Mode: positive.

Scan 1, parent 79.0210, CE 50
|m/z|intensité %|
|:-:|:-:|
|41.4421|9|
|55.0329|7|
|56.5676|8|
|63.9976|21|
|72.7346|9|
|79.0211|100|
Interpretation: The ion is C2H7OS+. A better scan would help confirm this. Elutes at 595 s.

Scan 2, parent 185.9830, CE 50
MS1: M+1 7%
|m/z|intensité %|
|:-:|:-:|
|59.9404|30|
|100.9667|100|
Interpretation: Likely inorganic or metal-containing ion. A better scan would help confirm this. Estimated probability 0.78. Elutes at 595 s.

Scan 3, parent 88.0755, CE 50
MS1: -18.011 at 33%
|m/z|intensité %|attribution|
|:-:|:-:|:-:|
|40.2753|8||
|43.0180|18|C2H3O+|
|43.6696|8||
|60.3968|8||
|64.8616|8||
|70.0650|60|C4H8N+|
|85.6054|7||
|88.0755|100|C4H10NO+ (precursor)|
Interpretation: The ion is C4H10NO+. Possibly formed in the source. Estimated probability 1.00. Elutes at 595 s.

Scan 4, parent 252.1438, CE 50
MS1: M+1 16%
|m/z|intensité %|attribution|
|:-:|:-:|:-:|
|73.0283|11|C3H5O2+|
|91.6744|9||
|97.1794|9||
|104.1069|100|C5H14NO+|
|108.2217|8||
|252.1446|28|C10H22NO6+ (precursor)|
Interpretation: Tentative composition C10H22NO6+. A better scan would help confirm this. Estimated probability 0.77. Elutes at 595 s.

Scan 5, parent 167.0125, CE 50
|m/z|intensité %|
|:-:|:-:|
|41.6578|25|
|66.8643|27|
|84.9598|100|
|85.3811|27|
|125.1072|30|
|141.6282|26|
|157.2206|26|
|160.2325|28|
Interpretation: Likely inorganic or metal-containing ion. A better scan would help confirm this. Estimated probability 0.78. The spectrum may be mixed. Elutes at 595 s.

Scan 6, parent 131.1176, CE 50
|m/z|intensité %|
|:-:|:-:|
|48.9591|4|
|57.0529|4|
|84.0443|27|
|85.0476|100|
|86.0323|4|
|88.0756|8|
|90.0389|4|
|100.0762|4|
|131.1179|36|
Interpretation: Tentative composition C6H15N2O+. Possibly formed in the source. Much of the strong signal is not assigned to this ion. The spectrum may be mixed. Elutes at 595 s.

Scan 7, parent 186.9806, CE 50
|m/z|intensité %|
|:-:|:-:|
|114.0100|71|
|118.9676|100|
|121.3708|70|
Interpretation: Likely inorganic or metal-containing ion. A better scan would help confirm this. Estimated probability 0.78. The spectrum may be mixed. Elutes at 596 s.

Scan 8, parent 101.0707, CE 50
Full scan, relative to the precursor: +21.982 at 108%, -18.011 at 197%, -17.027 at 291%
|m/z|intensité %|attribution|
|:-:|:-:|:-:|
|56.0493|30|C3H6N+|
|84.0443|100|C4H6NO+|
Interpretation: The ion is C4H9N2O+. Estimated probability 1.00. Elutes at 596 s.

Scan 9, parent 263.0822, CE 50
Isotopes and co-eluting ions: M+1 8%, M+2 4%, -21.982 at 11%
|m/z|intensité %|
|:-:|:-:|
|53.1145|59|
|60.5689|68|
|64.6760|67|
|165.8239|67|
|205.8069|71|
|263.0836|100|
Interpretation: Tentative composition C8H20KN2O3S+. Another ion of the same compound would help confirm this. Much of the strong signal is not assigned to this ion. Elutes at 596 s.

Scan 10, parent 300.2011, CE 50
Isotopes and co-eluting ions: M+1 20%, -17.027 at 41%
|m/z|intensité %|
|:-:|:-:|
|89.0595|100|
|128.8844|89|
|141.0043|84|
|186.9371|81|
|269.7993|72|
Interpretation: Tentative composition C12H30NO7+. Another ion of the same compound would help confirm this. Elutes at 596 s.

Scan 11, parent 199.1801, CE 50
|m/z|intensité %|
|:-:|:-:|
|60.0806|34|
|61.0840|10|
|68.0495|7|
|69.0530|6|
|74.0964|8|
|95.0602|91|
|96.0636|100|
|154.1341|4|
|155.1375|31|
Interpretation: Tentative composition C11H23N2O+. Much of the strong signal is not assigned to this ion. The spectrum may be mixed. Elutes at 596 s.

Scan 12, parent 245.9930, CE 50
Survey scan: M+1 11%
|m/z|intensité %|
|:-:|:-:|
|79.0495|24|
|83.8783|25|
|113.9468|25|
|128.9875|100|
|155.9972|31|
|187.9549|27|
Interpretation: Likely inorganic or metal-containing ion. Estimated probability 0.65. Elutes at 596 s.

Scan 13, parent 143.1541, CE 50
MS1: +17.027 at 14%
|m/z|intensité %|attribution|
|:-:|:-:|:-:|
|72.0809|52|C4H10N+|
|86.6086|15||
|92.7383|13||
|100.1121|100|C6H14N+|
|104.2646|13||
|120.7440|13||
|126.7122|14||
Interpretation: The ion is C8H19N2+. Estimated probability 1.00. Elutes at 597 s.

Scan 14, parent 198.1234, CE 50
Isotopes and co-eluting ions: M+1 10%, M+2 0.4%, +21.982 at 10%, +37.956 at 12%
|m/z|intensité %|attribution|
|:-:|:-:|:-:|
|60.0807|27|C3H10N+ protonated trimethylamine|
|68.0494|7|C4H6N+|
|95.0602|100|C5H7N2+|
|154.1337|24|C8H16N3+|
|198.1234|7|C9H16N3O2+ (precursor)|
Interpretation: [M+H]+ of C9H15N3O2, probably Hercynine, C[N+](C)(C)C(Cc1cnc[nH]1)C(=O)[O-]. Estimated probability 0.71. Elutes at 597 s.
Candidates for C9H15N3O2 [M+H]+, with the chance of each: Hercynine, C[N+](C)(C)C(Cc1cnc[nH]1)C(=O)[O-] (71%); something else (29%)

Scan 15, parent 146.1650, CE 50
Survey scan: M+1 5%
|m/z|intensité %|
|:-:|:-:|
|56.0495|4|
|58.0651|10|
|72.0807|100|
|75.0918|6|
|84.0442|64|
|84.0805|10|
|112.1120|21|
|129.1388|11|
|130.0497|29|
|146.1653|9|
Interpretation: Best structure, with high confidence: spermidine, NCCCCNCCCN (C7H19N3, [M+H]+). Much of the strong signal is not assigned to this ion. Elutes at 597 s.

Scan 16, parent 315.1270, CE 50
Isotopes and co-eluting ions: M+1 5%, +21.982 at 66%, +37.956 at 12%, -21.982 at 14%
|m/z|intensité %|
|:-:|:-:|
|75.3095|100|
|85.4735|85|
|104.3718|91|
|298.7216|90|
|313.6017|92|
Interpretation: The ion is C10H20N4NaO6+. Another ion of the same compound would help confirm this. Much of the strong signal is not assigned to this ion. Elutes at 597 s.

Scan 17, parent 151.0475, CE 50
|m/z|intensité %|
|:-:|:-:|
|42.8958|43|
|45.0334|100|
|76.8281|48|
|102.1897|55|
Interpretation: The ion is C5H8N2NaO2+. Another ion of the same compound would help confirm this. Much of the strong signal is not assigned to this ion. Elutes at 597 s.

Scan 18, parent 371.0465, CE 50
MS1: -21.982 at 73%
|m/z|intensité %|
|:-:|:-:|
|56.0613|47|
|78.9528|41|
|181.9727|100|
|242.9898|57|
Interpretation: Likely inorganic or metal-containing ion. A better scan would help confirm this. Estimated probability 0.78. Elutes at 597 s.

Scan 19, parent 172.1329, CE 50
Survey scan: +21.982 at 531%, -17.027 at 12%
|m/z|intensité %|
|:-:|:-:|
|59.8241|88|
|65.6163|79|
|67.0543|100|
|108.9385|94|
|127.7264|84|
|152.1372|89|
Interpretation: The ion is C9H18NO2+. Much of the strong signal is not assigned to this ion. Elutes at 597 s.

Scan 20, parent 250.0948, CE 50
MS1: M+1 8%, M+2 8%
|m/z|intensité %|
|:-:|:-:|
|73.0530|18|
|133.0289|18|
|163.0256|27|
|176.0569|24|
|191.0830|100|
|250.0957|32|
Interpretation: The ion is C10H17KN3O2+. Another ion of the same compound would help confirm this. Elutes at 598 s.

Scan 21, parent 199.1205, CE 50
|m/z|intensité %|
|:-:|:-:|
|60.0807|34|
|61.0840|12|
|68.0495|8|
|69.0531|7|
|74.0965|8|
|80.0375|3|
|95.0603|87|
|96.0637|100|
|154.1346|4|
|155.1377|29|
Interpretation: Small ions: 95.0603 C5H7N2+, 74.0965 C4H12N+, 68.0495 C4H6N+, 60.0807 C3H10N+. The spectrum may be mixed. Elutes at 598 s.

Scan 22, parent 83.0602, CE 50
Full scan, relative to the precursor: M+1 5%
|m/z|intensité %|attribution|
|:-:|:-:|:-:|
|42.0338|100|C2H4N+|
|45.3852|3||
|47.1705|3||
|56.5770|4||
|83.0605|23|C4H7N2+ (precursor)|
Interpretation: The ion is C4H7N2+. A better scan would help confirm this. Estimated probability 0.98. Elutes at 598 s.

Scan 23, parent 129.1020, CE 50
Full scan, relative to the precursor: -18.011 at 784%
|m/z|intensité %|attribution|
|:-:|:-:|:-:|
|58.0653|5|C3H8N+|
|83.0604|12|C4H7N2+|
|84.0443|88|C4H6NO+|
|112.0996|57||
|112.1118|11||
|129.1021|100|C6H13N2O+ (precursor)|
Interpretation: C6H13N2O+; most likely C6H12N2O as [M+H]+. No structure assigned. Estimated probability 0.76. Elutes at 598 s.

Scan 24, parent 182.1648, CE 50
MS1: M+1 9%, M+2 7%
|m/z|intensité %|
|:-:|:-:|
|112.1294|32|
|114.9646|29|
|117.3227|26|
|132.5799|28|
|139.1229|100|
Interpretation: C10H20N3+; most likely C10H19N3 as [M+H]+. No structure assigned. Much of the strong signal is not assigned to this ion. Elutes at 598 s.

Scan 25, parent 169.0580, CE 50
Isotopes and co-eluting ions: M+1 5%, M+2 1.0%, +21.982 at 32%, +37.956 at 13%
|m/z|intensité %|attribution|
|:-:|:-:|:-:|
|45.8942|9||
|90.2614|10||
|151.0475|100|C5H8N2NaO2+|
|152.0316|50|C5H7NNaO3+|
|169.0583|24|C5H10N2NaO3+ (precursor)|
Interpretation: [M+Na]+ of C5H10N2O3, probably Glutamine, NC(=O)CCC(N)C(=O)O. Estimated probability 0.80. Elutes at 599 s.
Candidates for C5H10N2O3 [M+Na]+, with the chance of each: Glutamine, NC(=O)CCC(N)C(=O)O (80%); something else (20%)

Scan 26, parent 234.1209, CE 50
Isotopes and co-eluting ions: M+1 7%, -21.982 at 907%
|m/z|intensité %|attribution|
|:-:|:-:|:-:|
|131.0577|21|C6H8N2Na+|
|132.0652|14||
|147.0529|63|C6H8N2NaO+|
|160.0835|98|C7H11N3Na+|
|175.0481|35|C7H8N2NaO2+|
|175.1078|100||
|198.1663|15||
|234.1218|37|C10H17N3NaO2+ (precursor)|
Interpretation: Tentative composition C10H17N3NaO2+. Estimated probability 0.66. Elutes at 599 s.
Candidates for C10H17N3O2 [M+Na]+, with the chance of each: Cn1cncc1CC(C(=O)[O-])[N+](C)(C)C (in silico) (17%); something else (83%)

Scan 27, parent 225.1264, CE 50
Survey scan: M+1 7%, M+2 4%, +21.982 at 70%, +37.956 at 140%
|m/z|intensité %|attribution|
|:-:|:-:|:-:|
|58.0650|100|C3H8N+|
|143.9990|7||
|168.0683|75|C5H14NO3S+|
|225.1268|38|C8H21N2O3S+ (precursor)|
Interpretation: C8H21N2O3S+; most likely C8H20N2O3S as [M+H]+. No structure assigned. Estimated probability 0.75. Elutes at 599 s.

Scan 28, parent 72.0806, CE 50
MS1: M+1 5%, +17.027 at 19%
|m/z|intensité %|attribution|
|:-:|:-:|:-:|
|44.0496|11|C2H6N+|
|55.0541|32|C4H7+|
|57.0574|7||
|62.2907|6||
|72.0807|100|C4H10N+ (precursor)|
Interpretation: C4H10N+; most likely C4H9N as [M+H]+. No structure assigned. Estimated probability 0.91. Elutes at 599 s.
Candidates, with the chance of each: Pyrrolidine, C1CCNC1 as [M+H]+ (21%); 1-amino-2-methylpropan-2-ol, CC(C)(O)CN as [M+H-H2O]+ (5%); something else (74%)

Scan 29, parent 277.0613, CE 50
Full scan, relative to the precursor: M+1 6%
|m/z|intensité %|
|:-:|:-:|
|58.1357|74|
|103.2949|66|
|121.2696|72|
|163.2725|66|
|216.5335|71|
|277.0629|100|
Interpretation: The ion is C8H18KN2O4S+. Another ion of the same compound would help confirm this. Much of the strong signal is not assigned to this ion. Elutes at 599 s.

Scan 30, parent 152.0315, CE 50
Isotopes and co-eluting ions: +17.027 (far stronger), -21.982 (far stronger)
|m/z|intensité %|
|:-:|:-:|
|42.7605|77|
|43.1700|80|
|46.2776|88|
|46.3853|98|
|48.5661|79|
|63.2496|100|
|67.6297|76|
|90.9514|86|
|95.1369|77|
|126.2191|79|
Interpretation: The ion is C5H7NNaO3+. Another ion of the same compound would help confirm this. Much of the strong signal is not assigned to this ion. Elutes at 599 s.

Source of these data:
Organism: Homo sapiens (uninfected)
Acquired on: Thermo Orbitrap Exploris 240
Dose: 41 µM
Time: 12 h
Health: uninfected
Material: red blood cells
Sample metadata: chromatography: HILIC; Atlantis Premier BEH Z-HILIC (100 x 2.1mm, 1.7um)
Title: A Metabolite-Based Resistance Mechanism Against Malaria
